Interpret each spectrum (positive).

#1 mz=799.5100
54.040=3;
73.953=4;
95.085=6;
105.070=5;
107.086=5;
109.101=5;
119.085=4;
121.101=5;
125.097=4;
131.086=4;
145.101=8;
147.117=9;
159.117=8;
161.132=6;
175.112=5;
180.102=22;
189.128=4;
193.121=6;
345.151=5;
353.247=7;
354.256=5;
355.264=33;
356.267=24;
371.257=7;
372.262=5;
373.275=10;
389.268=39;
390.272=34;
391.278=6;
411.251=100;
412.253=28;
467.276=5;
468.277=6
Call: Tentative composition C48H72NaO8+. tR 257 s.
Annotated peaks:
- 95.085: C7H11+
- 105.070: C8H9+
- 107.086: C8H11+
- 109.101: C8H13+
- 119.085: C9H11+
- 121.101: C9H13+
- 131.086: C10H11+
- 145.101: C11H13+
- 147.117: C11H15+
- 159.117: C12H15+
- 161.132: C12H17+
- 175.112: C12H15O+
- 189.128: C13H17O+
- 193.121: C12H17O2+
- 345.151: C14H26NaO8+
- 355.264: C24H35O2+
- 356.267: C22H37NaO2+•
- 373.275: C24H37O3+
- 467.276: C27H40NaO5+

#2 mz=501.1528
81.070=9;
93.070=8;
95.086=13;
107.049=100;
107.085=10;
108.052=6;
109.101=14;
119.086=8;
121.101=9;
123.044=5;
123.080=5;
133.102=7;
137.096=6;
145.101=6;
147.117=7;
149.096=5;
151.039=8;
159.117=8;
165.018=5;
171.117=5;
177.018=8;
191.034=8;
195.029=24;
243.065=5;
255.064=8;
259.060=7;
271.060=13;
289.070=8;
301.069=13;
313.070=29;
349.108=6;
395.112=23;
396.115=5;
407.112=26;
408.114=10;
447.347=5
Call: Ion C29H25O8+, likely [M+H]+ of C29H24O8; structure open. tR 276 s.
Structure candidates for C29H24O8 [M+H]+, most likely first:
- gericudranin D, O=C1c2c(O)c(Cc3ccc(O)cc3)c(O)c(Cc3ccc(O)cc3)c2OC(c2ccc(O)cc2)C1O, p=32%
- something else, p=68%
Annotated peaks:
- 81.070: C6H9+
- 93.070: C7H9+
- 95.086: C7H11+
- 107.049: C7H7O+
- 107.085: C8H11+
- 109.101: C8H13+
- 119.086: C9H11+
- 121.101: C9H13+
- 123.044: C7H7O2+
- 123.080: C8H11O+
- 133.102: C10H13+
- 137.096: C9H13O+
- 145.101: C11H13+
- 147.117: C11H15+
- 149.096: C10H13O+
- 151.039: C8H7O3+
- 159.117: C12H15+
- 165.018: C8H5O4+
- 171.117: C13H15+
- 177.018: C9H5O4+
- 191.034: C10H7O4+
- 195.029: C9H7O5+
- 243.065: C14H11O4+
- 255.064: C15H11O4+
- 259.060: C14H11O5+
- 271.060: C15H11O5+
- 289.070: C15H13O6+
- 301.069: C16H13O6+
- 313.070: C17H13O6+
- 349.108: C21H17O5+
- 395.112: C22H19O7+
- 407.112: C23H19O7+ loss of C6H6O

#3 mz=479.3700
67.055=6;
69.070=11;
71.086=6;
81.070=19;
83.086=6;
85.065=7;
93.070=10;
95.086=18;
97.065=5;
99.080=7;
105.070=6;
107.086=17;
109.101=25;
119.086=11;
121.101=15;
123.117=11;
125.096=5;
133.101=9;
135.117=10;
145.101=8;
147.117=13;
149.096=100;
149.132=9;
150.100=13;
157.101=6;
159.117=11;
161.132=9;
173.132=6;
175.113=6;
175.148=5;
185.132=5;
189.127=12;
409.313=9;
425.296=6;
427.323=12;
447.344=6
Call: By mass alone: 173.132 C13H17+, 161.132 C12H17+, 159.117 C12H15+, 157.101 C12H13+, 149.132 C11H17+, 147.117 C11H15+, 145.101 C11H13+, 135.117 C10H15+, 133.101 C10H13+, 123.117 C9H15+, 121.101 C9H13+, 119.086 C9H11+, 109.101 C8H13+, 107.086 C8H11+, 105.070 C8H9+, 95.086 C7H11+, 93.070 C7H9+, 85.065 C5H9O+, 83.086 C6H11+, 81.070 C6H9+, 71.086 C5H11+, 69.070 C5H9+, 67.055 C5H7+. Candidate ion formulas, none certain: C24H51N2O7+ (score 0.17, explains 91%). tR 280 s.

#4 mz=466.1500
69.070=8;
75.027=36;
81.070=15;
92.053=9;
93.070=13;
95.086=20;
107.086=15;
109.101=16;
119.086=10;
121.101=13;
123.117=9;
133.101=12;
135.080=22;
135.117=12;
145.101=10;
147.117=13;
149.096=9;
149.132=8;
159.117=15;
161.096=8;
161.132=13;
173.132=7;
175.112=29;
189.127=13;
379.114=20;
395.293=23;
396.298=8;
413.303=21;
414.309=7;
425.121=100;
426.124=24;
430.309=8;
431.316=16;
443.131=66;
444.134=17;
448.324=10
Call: By mass alone: 173.132 C13H17+, 161.132 C12H17+, 159.117 C12H15+, 149.132 C11H17+, 149.096 C10H13O+, 147.117 C11H15+, 145.101 C11H13+, 135.117 C10H15+, 133.101 C10H13+, 123.117 C9H15+, 121.101 C9H13+, 119.086 C9H11+, 109.101 C8H13+, 107.086 C8H11+, 95.086 C7H11+, 93.070 C7H9+, 81.070 C6H9+, 69.070 C5H9+. tR 284 s.

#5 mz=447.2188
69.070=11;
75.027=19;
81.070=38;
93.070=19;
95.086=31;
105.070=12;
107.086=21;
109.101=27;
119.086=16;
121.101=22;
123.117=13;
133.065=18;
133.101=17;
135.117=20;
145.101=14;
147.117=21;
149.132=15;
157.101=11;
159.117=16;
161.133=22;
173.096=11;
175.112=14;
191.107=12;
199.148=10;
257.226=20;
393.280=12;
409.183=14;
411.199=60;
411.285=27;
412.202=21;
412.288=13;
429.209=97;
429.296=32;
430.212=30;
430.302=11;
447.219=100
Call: Losses from the precursor: H2O to 429.209, 2 H2O to 411.199. By mass alone: 161.133 C12H17+, 159.117 C12H15+, 157.101 C12H13+, 149.132 C11H17+, 147.117 C11H15+, 145.101 C11H13+, 135.117 C10H15+, 133.101 C10H13+, 123.117 C9H15+, 121.101 C9H13+, 119.086 C9H11+, 109.101 C8H13+, 107.086 C8H11+, 105.070 C8H9+, 95.086 C7H11+, 93.070 C7H9+, 81.070 C6H9+, 69.070 C5H9+. Candidate ion formulas, none certain: C25H35O5S+ (score 0.17, explains 80%); C23H36NaO5S+ (score 0.16, explains 84%). tR 269 s.

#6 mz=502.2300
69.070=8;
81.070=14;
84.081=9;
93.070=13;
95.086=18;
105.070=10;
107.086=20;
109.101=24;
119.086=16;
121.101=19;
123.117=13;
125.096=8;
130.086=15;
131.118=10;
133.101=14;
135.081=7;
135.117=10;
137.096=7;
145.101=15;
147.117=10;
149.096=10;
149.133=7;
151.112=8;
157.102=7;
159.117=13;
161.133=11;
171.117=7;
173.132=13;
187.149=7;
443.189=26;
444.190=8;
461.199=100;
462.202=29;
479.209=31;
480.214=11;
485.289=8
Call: By mass alone: 173.132 C13H17+, 171.117 C13H15+, 161.133 C12H17+, 159.117 C12H15+, 157.102 C12H13+, 151.112 C10H15O+, 149.133 C11H17+, 147.117 C11H15+, 145.101 C11H13+, 135.117 C10H15+, 135.081 C9H11O+, 133.101 C10H13+, 131.118 C6H15N2O+, 125.096 C8H13O+, 123.117 C9H15+, 121.101 C9H13+, 119.086 C9H11+, 109.101 C8H13+, 107.086 C8H11+, 105.070 C8H9+, 95.086 C7H11+, 93.070 C7H9+, 84.081 C5H10N+, 81.070 C6H9+, 69.070 C5H9+. tR 253 s.

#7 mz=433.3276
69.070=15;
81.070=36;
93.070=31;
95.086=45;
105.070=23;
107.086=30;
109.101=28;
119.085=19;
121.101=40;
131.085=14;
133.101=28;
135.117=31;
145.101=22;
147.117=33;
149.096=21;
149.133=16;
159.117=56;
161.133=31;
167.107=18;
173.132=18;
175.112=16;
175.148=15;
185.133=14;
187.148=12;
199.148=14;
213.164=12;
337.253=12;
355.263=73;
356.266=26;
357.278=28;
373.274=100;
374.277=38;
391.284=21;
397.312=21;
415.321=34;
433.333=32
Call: By mass alone: 173.132 C13H17+, 161.133 C12H17+, 159.117 C12H15+, 149.133 C11H17+, 147.117 C11H15+, 145.101 C11H13+, 135.117 C10H15+, 133.101 C10H13+, 131.085 C10H11+, 121.101 C9H13+, 119.085 C9H11+, 109.101 C8H13+, 107.086 C8H11+, 105.070 C8H9+, 95.086 C7H11+, 93.070 C7H9+, 81.070 C6H9+, 69.070 C5H9+. tR 273 s.

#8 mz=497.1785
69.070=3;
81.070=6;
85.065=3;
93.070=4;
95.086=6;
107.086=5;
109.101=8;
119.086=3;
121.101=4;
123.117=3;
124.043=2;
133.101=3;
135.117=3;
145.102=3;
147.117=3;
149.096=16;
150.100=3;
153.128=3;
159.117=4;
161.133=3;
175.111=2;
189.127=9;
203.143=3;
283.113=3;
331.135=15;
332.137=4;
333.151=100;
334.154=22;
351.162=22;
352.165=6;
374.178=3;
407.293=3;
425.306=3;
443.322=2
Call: By mass alone: 149.096 C10H13O+, 109.101 C8H13+, 95.086 C7H11+, 81.070 C6H9+. Candidate ion formulas, none certain: C25H30NaO9+ (score 0.25, explains 97%). tR 249 s.

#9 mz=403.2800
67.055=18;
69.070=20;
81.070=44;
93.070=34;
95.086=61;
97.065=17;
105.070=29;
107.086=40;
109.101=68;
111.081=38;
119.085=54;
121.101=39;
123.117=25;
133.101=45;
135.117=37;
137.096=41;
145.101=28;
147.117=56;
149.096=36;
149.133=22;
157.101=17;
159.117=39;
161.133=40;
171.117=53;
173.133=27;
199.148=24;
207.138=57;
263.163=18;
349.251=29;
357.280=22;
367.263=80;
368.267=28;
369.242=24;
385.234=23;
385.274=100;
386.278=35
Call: By mass alone: 173.133 C13H17+, 171.117 C13H15+, 161.133 C12H17+, 159.117 C12H15+, 157.101 C12H13+, 149.133 C11H17+, 147.117 C11H15+, 145.101 C11H13+, 135.117 C10H15+, 133.101 C10H13+, 123.117 C9H15+, 121.101 C9H13+, 119.085 C9H11+, 109.101 C8H13+, 107.086 C8H11+, 105.070 C8H9+, 95.086 C7H11+, 93.070 C7H9+, 81.070 C6H9+, 69.070 C5H9+, 67.055 C5H7+. tR 282 s.

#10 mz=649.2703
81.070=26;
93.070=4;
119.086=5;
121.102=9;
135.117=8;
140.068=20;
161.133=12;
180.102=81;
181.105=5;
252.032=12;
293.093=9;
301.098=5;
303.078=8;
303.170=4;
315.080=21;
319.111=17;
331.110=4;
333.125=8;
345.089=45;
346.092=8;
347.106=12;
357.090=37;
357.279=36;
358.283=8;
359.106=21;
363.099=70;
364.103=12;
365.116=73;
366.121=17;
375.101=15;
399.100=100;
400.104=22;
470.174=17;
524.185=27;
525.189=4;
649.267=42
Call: By mass alone: 161.133 C12H17+, 135.117 C10H15+, 121.102 C9H13+, 119.086 C9H11+, 81.070 C6H9+. tR 268 s.

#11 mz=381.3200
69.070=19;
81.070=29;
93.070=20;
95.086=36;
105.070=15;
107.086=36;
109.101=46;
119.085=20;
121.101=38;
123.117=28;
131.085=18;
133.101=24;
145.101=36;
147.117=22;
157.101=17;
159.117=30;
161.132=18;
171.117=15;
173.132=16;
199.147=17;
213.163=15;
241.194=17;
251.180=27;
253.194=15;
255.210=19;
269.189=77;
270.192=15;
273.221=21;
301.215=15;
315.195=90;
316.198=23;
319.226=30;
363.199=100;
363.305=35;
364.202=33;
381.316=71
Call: By mass alone: 173.132 C13H17+, 171.117 C13H15+, 161.132 C12H17+, 159.117 C12H15+, 157.101 C12H13+, 147.117 C11H15+, 145.101 C11H13+, 133.101 C10H13+, 131.085 C10H11+, 123.117 C9H15+, 121.101 C9H13+, 119.085 C9H11+, 109.101 C8H13+, 107.086 C8H11+, 105.070 C8H9+, 95.086 C7H11+, 93.070 C7H9+, 81.070 C6H9+, 69.070 C5H9+. tR 267 s.

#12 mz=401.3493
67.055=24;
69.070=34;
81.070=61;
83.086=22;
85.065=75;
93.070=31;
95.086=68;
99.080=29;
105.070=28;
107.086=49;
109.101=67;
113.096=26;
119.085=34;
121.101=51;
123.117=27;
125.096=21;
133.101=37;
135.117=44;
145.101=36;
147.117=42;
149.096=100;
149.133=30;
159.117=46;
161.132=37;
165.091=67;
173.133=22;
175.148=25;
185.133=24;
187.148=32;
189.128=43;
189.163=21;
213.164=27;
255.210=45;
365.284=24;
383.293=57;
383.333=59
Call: By mass alone: 173.133 C13H17+, 161.132 C12H17+, 159.117 C12H15+, 149.133 C11H17+, 147.117 C11H15+, 145.101 C11H13+, 135.117 C10H15+, 133.101 C10H13+, 123.117 C9H15+, 121.101 C9H13+, 119.085 C9H11+, 109.101 C8H13+, 107.086 C8H11+, 105.070 C8H9+, 95.086 C7H11+, 93.070 C7H9+, 83.086 C6H11+, 81.070 C6H9+, 69.070 C5H9+, 67.055 C5H7+. tR 289 s.

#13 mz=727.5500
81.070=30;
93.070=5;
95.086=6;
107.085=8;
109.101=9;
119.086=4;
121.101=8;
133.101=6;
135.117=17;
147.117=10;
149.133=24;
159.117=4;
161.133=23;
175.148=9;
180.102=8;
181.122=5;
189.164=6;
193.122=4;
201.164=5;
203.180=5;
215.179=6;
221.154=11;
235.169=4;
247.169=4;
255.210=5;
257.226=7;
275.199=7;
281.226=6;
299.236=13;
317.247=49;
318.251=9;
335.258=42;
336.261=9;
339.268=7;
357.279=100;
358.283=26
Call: By mass alone: 161.133 C12H17+, 149.133 C11H17+, 147.117 C11H15+, 135.117 C10H15+, 133.101 C10H13+, 121.101 C9H13+, 109.101 C8H13+, 107.085 C8H11+, 95.086 C7H11+, 81.070 C6H9+. tR 270 s.

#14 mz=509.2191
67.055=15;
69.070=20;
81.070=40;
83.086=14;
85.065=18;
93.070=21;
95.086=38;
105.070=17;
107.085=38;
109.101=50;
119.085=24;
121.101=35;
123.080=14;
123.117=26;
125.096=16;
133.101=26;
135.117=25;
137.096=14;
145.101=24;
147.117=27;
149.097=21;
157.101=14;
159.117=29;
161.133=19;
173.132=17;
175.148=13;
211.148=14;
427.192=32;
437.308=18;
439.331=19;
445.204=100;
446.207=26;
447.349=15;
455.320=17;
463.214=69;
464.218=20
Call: Losses from the precursor: CH2O2 to 463.214, CH2O2 + H2O to 445.204. By mass alone: 173.132 C13H17+, 161.133 C12H17+, 159.117 C12H15+, 157.101 C12H13+, 149.097 C10H13O+, 147.117 C11H15+, 145.101 C11H13+, 135.117 C10H15+, 133.101 C10H13+, 125.096 C8H13O+, 123.117 C9H15+, 121.101 C9H13+, 119.085 C9H11+, 109.101 C8H13+, 107.085 C8H11+, 105.070 C8H9+, 95.086 C7H11+, 93.070 C7H9+, 83.086 C6H11+, 81.070 C6H9+, 69.070 C5H9+, 67.055 C5H7+. Candidate ion formulas, none certain: C29H33O8+ (score 0.40, explains 100%). tR 252 s.

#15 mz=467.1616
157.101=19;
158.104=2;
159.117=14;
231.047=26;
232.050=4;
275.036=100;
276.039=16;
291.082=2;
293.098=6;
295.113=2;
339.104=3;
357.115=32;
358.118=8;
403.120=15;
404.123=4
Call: By mass alone: 159.117 C12H15+, 157.101 C12H13+. tR 273 s.

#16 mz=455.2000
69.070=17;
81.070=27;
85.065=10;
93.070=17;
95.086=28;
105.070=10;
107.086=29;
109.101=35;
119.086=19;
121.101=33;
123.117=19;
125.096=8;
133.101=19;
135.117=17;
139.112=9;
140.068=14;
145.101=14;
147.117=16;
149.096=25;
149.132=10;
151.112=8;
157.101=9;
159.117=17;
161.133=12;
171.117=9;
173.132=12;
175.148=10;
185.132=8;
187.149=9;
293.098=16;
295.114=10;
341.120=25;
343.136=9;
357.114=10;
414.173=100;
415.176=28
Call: By mass alone: 173.132 C13H17+, 171.117 C13H15+, 161.133 C12H17+, 159.117 C12H15+, 157.101 C12H13+, 149.132 C11H17+, 147.117 C11H15+, 145.101 C11H13+, 135.117 C10H15+, 133.101 C10H13+, 123.117 C9H15+, 121.101 C9H13+, 119.086 C9H11+, 109.101 C8H13+, 107.086 C8H11+, 105.070 C8H9+, 95.086 C7H11+, 93.070 C7H9+, 81.070 C6H9+, 69.070 C5H9+. Candidate ion formulas, none certain: C25H31N2O4S+ (score 0.12, explains 91%). tR 294 s.

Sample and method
Organism: Rattus norvegicus
Instrument: Q Exactive
Preparation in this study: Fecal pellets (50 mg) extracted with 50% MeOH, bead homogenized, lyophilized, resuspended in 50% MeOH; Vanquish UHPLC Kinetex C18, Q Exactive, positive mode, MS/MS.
Material: feces
Title: ONR RatStudy
